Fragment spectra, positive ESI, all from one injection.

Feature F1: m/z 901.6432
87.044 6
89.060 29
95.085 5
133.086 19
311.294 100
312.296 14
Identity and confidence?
Best ion formula, uncertain: C46H93O16+. Eluted at 8.5 min.
Chance of each structure for C46H92O16 [M+H]+: CCCCCCCCCCCCCCCCCC(=O)OCCOCCOCCOCCOCCOCCOCCOCCOCCOCCOCCOCCOCCOCCO 0.49; none of these 0.51
Peak assignments: 311.294 C20H39O2+; 95.085 C7H11+; 89.060 C4H9O2+; 87.044 C4H7O2+

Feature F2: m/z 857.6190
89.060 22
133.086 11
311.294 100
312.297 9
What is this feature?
Best ion formula, uncertain: C44H89O15+. Eluted at 8.5 min.
Peak assignments: 311.294 C20H39O2+; 89.060 C4H9O2+

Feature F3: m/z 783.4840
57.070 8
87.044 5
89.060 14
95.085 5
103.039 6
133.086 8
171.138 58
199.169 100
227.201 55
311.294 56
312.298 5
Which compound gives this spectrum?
By mass alone: 171.138 C10H19O2+, 103.039 C4H7O3+, 89.060 C4H9O2+, 57.070 C4H9+. Eluted at 8.5 min.

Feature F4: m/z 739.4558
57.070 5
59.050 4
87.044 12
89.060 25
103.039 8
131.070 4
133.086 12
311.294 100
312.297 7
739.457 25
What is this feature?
By mass alone: 103.039 C4H7O3+, 89.060 C4H9O2+, 87.044 C4H7O2+. Often a marker: 89.060 (polyethylene glycol unit); isomers are possible. Tentative formulas, best first: C40H68O10P+, score 0.19. Eluted at 8.5 min.

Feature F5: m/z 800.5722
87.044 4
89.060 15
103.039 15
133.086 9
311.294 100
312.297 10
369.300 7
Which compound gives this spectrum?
Likely CCCCCCCCCCCCCCCCCC(=O)OCCOCCOCCOCCOCCOCCOCCOCCOCCOCCOCC(=O)O or a close isomer (C40H78O14, [M+NH4]+). Class: Carboxylic acids and derivatives. Eluted at 8.5 min.
Chance of each structure for C40H78O14 [M+NH4]+: CCCCCCCCCCCCCCCCCC(=O)OCCOCCOCCOCCOCCOCCOCCOCCOCCOCCOCC(=O)O 0.74; none of these 0.26
Peak assignments: 369.300 C22H41O4+; 311.294 C20H39O2+; 103.039 C4H7O3+; 89.060 C4H9O2+; 87.044 C4H7O2+

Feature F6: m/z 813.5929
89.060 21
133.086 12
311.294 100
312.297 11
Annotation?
Tentatively CCCCCCCCCCCCCCCCCC(=O)OCCOCCOCCOCCOCCOCCOCCOCCOCCOCCOCCOCCO or a related isomer (C42H84O14, [M+H]+). Class: Fatty Acyls. Eluted at 8.5 min.
Chance of each structure for C42H84O14 [M+H]+: CCCCCCCCCCCCCCCCCC(=O)OCCOCCOCCOCCOCCOCCOCCOCCOCCOCCOCCOCCO 0.68; none of these 0.32
Peak assignments: 311.294 C20H39O2+; 89.060 C4H9O2+

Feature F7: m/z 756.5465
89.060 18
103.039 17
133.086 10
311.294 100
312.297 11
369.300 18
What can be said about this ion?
Likely CCCCCCCCCCCCCCCCCC(=O)OCCOCCOCCOCCOCCOCCOCCOCCOCCOCC(=O)O or a close isomer (C38H74O13, [M+NH4]+). Class: Carboxylic acids and derivatives. Eluted at 8.5 min.
Chance of each structure for C38H74O13 [M+NH4]+: CCCCCCCCCCCCCCCCCC(=O)OCCOCCOCCOCCOCCOCCOCCOCCOCCOCC(=O)O 0.73; none of these 0.27
Peak assignments: 369.300 C22H41O4+; 311.294 C20H39O2+; 103.039 C4H7O3+; 89.060 C4H9O2+

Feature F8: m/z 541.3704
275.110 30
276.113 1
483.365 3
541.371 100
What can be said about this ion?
Likely CCCCCCCCCCCCCCCCCC(=O)OCCOCCOCCOCCOCC(=O)O or a close isomer (C28H54O8, [M+Na]+). Class: Carboxylic acids and derivatives. Eluted at 8.5 min.
Chance of each structure for C28H54O8 [M+Na]+: CCCCCCCCCCCCCCCCCC(=O)OCCOCCOCCOCCOCC(=O)O 0.79; none of these 0.21
Peak assignments: 541.371 C28H54NaO8+ (precursor); 483.365 C26H52NaO6+ (C2H2O2 lost); 275.110 C10H20NaO7+

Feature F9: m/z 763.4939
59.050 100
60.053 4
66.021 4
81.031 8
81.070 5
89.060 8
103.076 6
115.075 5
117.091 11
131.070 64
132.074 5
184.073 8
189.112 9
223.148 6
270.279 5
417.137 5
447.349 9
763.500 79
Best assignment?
By mass alone: 131.070 C6H11O3+, 117.091 C6H13O2+, 115.075 C6H11O2+, 103.076 C5H11O2+, 89.060 C4H9O2+, 81.070 C6H9+, 59.050 C3H7O+. Eluted at 8.6 min.

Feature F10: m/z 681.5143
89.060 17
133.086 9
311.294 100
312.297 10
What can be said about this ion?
Tentatively CCCCCCCCCCCCCCCCCC(=O)OCCOCCOCCOCCOCCOCCOCCOCCOCCO or a related isomer (C36H72O11, [M+H]+). Class: Fatty Acyls. Eluted at 8.6 min.
Chance of each structure for C36H72O11 [M+H]+: CCCCCCCCCCCCCCCCCC(=O)OCCOCCOCCOCCOCCOCCOCCOCCOCCO 0.68; none of these 0.32
Peak assignments: 311.294 C20H39O2+; 89.060 C4H9O2+

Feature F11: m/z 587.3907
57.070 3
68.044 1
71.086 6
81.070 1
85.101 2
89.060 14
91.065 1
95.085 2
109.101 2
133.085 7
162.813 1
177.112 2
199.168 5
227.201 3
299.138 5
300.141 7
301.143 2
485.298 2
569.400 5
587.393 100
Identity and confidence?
By mass alone: 109.101 C8H13+, 95.085 C7H11+, 89.060 C4H9O2+, 85.101 C6H13+, 81.070 C6H9+, 71.086 C5H11+, 57.070 C4H9+. Often a marker: 89.060 (polyethylene glycol unit); isomers are possible. Tentative formulas, best first: C30H55N2O9+, score 0.21. Eluted at 8.7 min.

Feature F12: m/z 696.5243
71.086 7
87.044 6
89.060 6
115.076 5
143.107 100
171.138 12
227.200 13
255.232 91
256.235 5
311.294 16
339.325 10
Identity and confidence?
C36H74NO11+; most likely C36H70O11 as [M+NH4]+. No structure assigned. This scan alone may not settle the call. Eluted at 8.7 min.
Chance of each structure for C36H70O11 [M+NH4]+: CCCCCCCCCCCC(=O)OCCOCCOCCOCCOCCOCCOCCOCCOC(=O)CCCCCCC 0.14; none of these 0.86
Peak assignments: 339.325 C22H43O2+; 311.294 C20H39O2+; 255.232 C16H31O2+; 227.200 C14H27O2+; 171.138 C10H19O2+; 143.107 C8H15O2+; 115.076 C6H11O2+; 89.060 C4H9O2+; 87.044 C4H7O2+; 71.086 C5H11+

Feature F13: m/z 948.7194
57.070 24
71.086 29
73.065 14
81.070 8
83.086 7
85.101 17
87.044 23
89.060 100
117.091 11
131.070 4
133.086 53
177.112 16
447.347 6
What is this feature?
C48H102NO16+; most likely C48H98O16 as [M+NH4]+. No structure assigned. This scan alone may not settle the call. Eluted at 8.8 min.
Chance of each structure for C48H98O16 [M+NH4]+: CCCCCCCCCCCCCCCCCCOCCOCCOCCOCCOCCOCCOCCOCCOCCOCCOCCOCCOCCOCCOCCO 0.39; none of these 0.61
Peak assignments: 447.347 C28H47O4+; 177.112 C8H17O4+; 131.070 C6H11O3+; 117.091 C6H13O2+; 89.060 C4H9O2+; 87.044 C4H7O2+; 85.101 C6H13+; 83.086 C6H11+; 81.070 C6H9+; 73.065 C4H9O+; 71.086 C5H11+; 57.070 C4H9+

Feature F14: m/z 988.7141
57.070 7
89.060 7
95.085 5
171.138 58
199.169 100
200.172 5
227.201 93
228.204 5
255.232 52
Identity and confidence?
C50H102NO17+; most likely C50H98O17 as [M+NH4]+. No structure assigned. Eluted at 8.8 min.
Chance of each structure for C50H98O17 [M+NH4]+: CCCCCCCCCCCC(=O)OCCOCCOCCOCCOCCOCCOCCOCCOCCOCCOCCOCCOCCOCCOC(=O)CCCCCCCCC (in silico) 0.16; none of these 0.84
Peak assignments: 255.232 C16H31O2+; 227.201 C14H27O2+; 199.169 C12H23O2+; 171.138 C10H19O2+; 95.085 C7H11+; 89.060 C4H9O2+; 57.070 C4H9+

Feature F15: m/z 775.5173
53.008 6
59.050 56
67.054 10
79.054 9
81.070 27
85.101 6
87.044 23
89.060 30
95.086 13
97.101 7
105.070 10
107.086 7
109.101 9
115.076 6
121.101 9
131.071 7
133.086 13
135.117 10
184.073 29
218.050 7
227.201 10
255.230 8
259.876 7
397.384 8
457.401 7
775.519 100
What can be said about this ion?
By mass alone: 135.117 C10H15+, 131.071 C6H11O3+, 121.101 C9H13+, 115.076 C6H11O2+, 109.101 C8H13+, 107.086 C8H11+, 105.070 C8H9+, 97.101 C7H13+, 95.086 C7H11+, 89.060 C4H9O2+, 87.044 C4H7O2+, 81.070 C6H9+, 79.054 C6H7+, 67.054 C5H7+, 59.050 C3H7O+. Often a marker: 89.060 (polyethylene glycol unit); isomers are possible. Eluted at 8.8 min.

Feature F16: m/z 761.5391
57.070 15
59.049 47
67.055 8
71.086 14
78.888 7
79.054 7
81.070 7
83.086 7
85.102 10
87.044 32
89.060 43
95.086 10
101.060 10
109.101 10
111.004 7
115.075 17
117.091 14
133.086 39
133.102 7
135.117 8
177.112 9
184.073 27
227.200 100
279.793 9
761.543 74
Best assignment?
By mass alone: 135.117 C10H15+, 117.091 C6H13O2+, 115.075 C6H11O2+, 109.101 C8H13+, 101.060 C5H9O2+, 95.086 C7H11+, 89.060 C4H9O2+, 87.044 C4H7O2+, 85.102 C6H13+, 83.086 C6H11+, 81.070 C6H9+, 79.054 C6H7+, 71.086 C5H11+, 67.055 C5H7+, 59.049 C3H7O+, 57.070 C4H9+. Often a marker: 89.060 (polyethylene glycol unit); isomers are possible. Eluted at 8.8 min.

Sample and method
Organism: Homo sapiens
Instrument: Q Exactive
Study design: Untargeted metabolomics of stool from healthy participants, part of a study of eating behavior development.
Material: stool
Method: C18 RP-UHPLC, Q Exactive, positive mode
Clinical group: healthy
Extract: ethanol-water (9:1)
Dataset: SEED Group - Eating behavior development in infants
Keywords: Metabolomics
